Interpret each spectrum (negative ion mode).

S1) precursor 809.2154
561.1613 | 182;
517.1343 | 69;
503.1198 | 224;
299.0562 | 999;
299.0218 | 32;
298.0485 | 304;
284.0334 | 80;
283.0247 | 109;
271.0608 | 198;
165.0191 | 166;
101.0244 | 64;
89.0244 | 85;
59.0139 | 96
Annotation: Likely formula C36H42O21 ([M-H]-, ion C36H41O21-). Energy setting: 27.5.
Assigned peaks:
59.0139 C2H3O2-
89.0244 C3H5O3-
101.0244 C4H5O3-
165.0191 C8H5O4-
271.0608 C15H11O5-
298.0485 C16H10O6-•
299.0562 C16H11O6-
503.1198 C24H23O12-
517.1343 C25H25O12-
561.1613 C27H29O13-

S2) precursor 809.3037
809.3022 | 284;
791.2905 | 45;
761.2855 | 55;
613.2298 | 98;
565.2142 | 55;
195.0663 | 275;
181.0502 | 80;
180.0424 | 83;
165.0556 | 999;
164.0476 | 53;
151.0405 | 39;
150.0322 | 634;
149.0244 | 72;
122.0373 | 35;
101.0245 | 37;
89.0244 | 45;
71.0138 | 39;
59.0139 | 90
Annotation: Tentatively COc1cc(C(O)C(CO)Oc2c(OC)cc(C3OCC4C(c5cc(OC)c(OC(CO)C(O)c6ccc(O)c(OC)c6)c(OC)c5)OCC34)cc2OC)ccc1O or a related isomer (C42H50O16, [M-H]-). Energy setting: 27.5.
Assigned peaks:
59.0139 C2H3O2-
89.0244 C3H5O3-
149.0244 C8H5O3-
150.0322 C8H6O3-•
165.0556 C9H9O3-
181.0502 C9H9O4-
195.0663 C10H11O4-
565.2142 C24H37O15-
613.2298 C32H37O12-
761.2855 C41H45O14- (loss of CH4O2)
791.2905 C42H47O15- (loss of H2O)
809.3022 C42H49O16- precursor
Possible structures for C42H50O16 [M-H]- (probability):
COc1cc(C(O)C(CO)Oc2c(OC)cc(C3OCC4C(c5cc(OC)c(OC(CO)C(O)c6ccc(O)c(OC)c6)c(OC)c5)OCC34)cc2OC)ccc1O: 0.17
COc1cc(C(O)C(CO)Oc2ccc(C(O)C(CO)Oc3c(OC)cc(C4OCC5C(c6cc(OC)c(O)c(OC)c6)OCC45)cc3OC)cc2OC)ccc1O: 0.08
COc1cc(C(O)C(CO)Oc2c(OC)cc(C3OCC4C(c5cc(OC)c(OC(CO)C(O)c6cccc(O)c6OC)c(OC)c5)OCC34)cc2OC)ccc1O: 0.03
not listed: 0.72

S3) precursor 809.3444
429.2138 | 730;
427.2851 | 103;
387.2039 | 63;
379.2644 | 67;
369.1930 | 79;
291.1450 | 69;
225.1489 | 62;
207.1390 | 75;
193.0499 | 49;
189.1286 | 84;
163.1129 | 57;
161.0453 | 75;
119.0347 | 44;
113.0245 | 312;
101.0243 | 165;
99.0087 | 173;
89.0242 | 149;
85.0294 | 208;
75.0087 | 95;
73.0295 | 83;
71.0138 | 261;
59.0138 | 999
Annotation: Ion formula probably C36H57O20-. Energy setting: 27.5.
Assigned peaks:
59.0138 C2H3O2-
71.0138 C3H3O2-
73.0295 C3H5O2-
75.0087 C2H3O3-
85.0294 C4H5O2-
89.0242 C3H5O3-
99.0087 C4H3O3-
101.0243 C4H5O3-
113.0245 C5H5O3-
119.0347 C4H7O4-
161.0453 C6H9O5-
163.1129 C11H15O-
189.1286 C13H17O-
207.1390 C13H19O2-
291.1450 C13H23O7-
369.1930 C19H29O7-
379.2644 C26H35O2-
387.2039 C19H31O8-
427.2851 C27H39O4-
429.2138 C21H33O9-

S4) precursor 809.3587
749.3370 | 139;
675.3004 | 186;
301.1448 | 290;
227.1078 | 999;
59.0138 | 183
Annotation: Losses from the precursor: C2H4O2 to 749.3370. By mass alone: 59.0138 C2H3O2-. Formula: undetermined. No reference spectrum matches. Energy setting: 27.5.

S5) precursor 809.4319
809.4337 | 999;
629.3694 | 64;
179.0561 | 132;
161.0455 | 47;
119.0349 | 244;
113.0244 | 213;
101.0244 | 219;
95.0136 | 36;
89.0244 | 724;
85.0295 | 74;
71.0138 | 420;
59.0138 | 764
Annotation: Tentatively CC1(C)CCC2(C(=O)O)CCC3(C)C(=CCC4C5(C)CCC(OC6OC(CO)C(O)C(O)C6OC6OC(C(=O)OO)C(O)C(O)C6O)C(C)(C)C5CCC43C)C2C1 or a related isomer (C42H66O15, [M-H]-). Likely class: Prenol lipids. Energy setting: 27.5.
Assigned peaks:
59.0138 C2H3O2-
71.0138 C3H3O2-
85.0295 C4H5O2-
89.0244 C3H5O3-
95.0136 C5H3O2-
101.0244 C4H5O3-
113.0244 C5H5O3-
119.0349 C4H7O4-
161.0455 C6H9O5-
179.0561 C6H11O6-
629.3694 C36H53O9-
809.4337 C42H65O15- precursor

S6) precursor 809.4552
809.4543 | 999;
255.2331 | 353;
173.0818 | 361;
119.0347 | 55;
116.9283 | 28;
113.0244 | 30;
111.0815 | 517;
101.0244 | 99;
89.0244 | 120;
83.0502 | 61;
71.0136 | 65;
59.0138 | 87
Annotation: By mass alone: 113.0244 C5H5O3-, 111.0815 C7H11O-, 101.0244 C4H5O3-, 89.0244 C3H5O3-, 83.0502 C5H7O-, 71.0136 C3H3O2-, 59.0138 C2H3O2-. Possible markers: 89.0244 (lactate). Formula: undetermined. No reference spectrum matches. Energy setting: 27.5.

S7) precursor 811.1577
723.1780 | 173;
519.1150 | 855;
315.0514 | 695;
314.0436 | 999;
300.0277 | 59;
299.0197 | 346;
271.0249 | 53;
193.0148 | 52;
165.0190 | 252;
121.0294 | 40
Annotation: Ion formula probably C34H35O23-. Energy setting: 27.5.
Assigned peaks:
121.0294 C7H5O2-
165.0190 C8H5O4-
193.0148 C9H5O5-
314.0436 C16H10O7-•
315.0514 C16H11O7-
519.1150 C24H23O13-
723.1780 C32H35O19- (loss of C2O4)

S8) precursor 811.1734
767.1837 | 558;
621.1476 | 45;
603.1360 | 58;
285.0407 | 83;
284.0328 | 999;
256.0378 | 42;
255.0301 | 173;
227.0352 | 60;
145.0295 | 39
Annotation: Likely formula C38H36O20 ([M-H]-, ion C38H35O20-). Energy setting: 27.5.
Assigned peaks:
227.0352 C13H7O4-
284.0328 C15H8O6-•
285.0407 C15H9O6-
603.1360 C28H27O15-
621.1476 C28H29O16-
767.1837 C37H35O18- (loss of CO2)

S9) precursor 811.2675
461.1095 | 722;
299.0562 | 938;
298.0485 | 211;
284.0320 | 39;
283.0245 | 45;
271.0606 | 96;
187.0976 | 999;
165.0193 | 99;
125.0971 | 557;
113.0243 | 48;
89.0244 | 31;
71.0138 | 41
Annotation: Ion formula probably C37H47O20-. Energy setting: 27.5.
Assigned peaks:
71.0138 C3H3O2-
113.0243 C5H5O3-
125.0971 C8H13O-
165.0193 C8H5O4-
187.0976 C9H15O4-
298.0485 C16H10O6-•
299.0562 C16H11O6-
461.1095 C22H21O11-

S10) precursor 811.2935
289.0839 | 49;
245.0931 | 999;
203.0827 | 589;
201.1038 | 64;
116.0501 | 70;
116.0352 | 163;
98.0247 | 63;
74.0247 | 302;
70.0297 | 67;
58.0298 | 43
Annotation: By mass alone: 116.0352 C4H6NO3-, 98.0247 C4H4NO2-, 74.0247 C2H4NO2-, 70.0297 C3H4NO-. Possible markers: 74.0247 (glycinate). Formula: undetermined. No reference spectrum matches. Energy setting: 27.5.

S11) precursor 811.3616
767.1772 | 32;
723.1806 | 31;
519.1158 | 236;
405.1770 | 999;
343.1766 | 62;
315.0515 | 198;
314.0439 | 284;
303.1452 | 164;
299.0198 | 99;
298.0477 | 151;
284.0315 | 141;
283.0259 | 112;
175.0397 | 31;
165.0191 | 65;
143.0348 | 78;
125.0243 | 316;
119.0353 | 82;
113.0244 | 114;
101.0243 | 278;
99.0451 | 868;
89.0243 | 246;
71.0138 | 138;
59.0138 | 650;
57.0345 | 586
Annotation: Possibly a dimer of the ion at 405.1770. By mass alone: 125.0243 C6H5O3-, 119.0353 C4H7O4-, 113.0244 C5H5O3-, 101.0243 C4H5O3-, 99.0451 C5H7O2-, 89.0243 C3H5O3-, 71.0138 C3H3O2-, 59.0138 C2H3O2-, 57.0345 C3H5O-. Possible markers: 89.0243 (lactate). Formula: undetermined. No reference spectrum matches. Energy setting: 27.5.

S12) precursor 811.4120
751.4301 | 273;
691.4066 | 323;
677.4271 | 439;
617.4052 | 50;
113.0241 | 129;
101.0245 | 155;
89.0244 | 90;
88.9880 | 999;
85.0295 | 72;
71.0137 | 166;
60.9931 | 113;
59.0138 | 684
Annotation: Ion formula probably C41H63O16-. Energy setting: 27.5.
Assigned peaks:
59.0138 C2H3O2-
60.9931 CHO3-
71.0137 C3H3O2-
85.0295 C4H5O2-
88.9880 C2HO4-
89.0244 C3H5O3-
101.0245 C4H5O3-
113.0241 C5H5O3-
617.4052 C36H57O8-
677.4271 C38H61O10-
691.4066 C38H59O11-

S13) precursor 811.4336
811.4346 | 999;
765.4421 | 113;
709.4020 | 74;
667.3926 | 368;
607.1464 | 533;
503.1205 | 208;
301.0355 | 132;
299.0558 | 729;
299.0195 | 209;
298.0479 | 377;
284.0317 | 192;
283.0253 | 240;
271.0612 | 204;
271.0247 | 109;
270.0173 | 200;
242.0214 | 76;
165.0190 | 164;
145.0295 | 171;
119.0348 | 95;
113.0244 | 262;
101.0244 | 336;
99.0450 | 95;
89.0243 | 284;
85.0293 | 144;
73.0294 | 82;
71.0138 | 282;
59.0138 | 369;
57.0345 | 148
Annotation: Ion formula probably C38H67O18-. Energy setting: 27.5.
Assigned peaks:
57.0345 C3H5O-
59.0138 C2H3O2-
71.0138 C3H3O2-
73.0294 C3H5O2-
85.0293 C4H5O2-
89.0243 C3H5O3-
99.0450 C5H7O2-
101.0244 C4H5O3-
113.0244 C5H5O3-
119.0348 C4H7O4-
145.0295 C9H5O2-
165.0190 C8H5O4-
271.0612 C15H11O5-
298.0479 C16H10O6-•
299.0558 C16H11O6-
301.0355 C15H9O7-
667.3926 C32H59O14-
709.4020 C34H61O15-
811.4346 C38H67O18- precursor

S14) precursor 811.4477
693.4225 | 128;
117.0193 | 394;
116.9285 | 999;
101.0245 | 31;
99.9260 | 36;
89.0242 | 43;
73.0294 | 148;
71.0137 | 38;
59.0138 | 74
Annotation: Ion formula probably C42H67O15-. Much of the strong signal is not assigned to this ion. Energy setting: 27.5.

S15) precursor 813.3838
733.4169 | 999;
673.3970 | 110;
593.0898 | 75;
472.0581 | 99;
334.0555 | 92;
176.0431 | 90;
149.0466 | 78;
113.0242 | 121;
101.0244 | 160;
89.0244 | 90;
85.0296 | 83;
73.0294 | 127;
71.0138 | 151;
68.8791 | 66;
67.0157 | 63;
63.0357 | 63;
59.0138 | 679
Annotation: Ion formula probably C41H62ClO14-. Energy setting: 27.5.
Assigned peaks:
59.0138 C2H3O2-
71.0138 C3H3O2-
73.0294 C3H5O2-
85.0296 C4H5O2-
89.0244 C3H5O3-
101.0244 C4H5O3-
113.0242 C5H5O3-
149.0466 C5H9O5-
673.3970 C38H57O10-
733.4169 C40H61O12- (loss of CHClO2)

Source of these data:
Study organism: Astragalus membranaceus
Instrument: Q Exactive
Project: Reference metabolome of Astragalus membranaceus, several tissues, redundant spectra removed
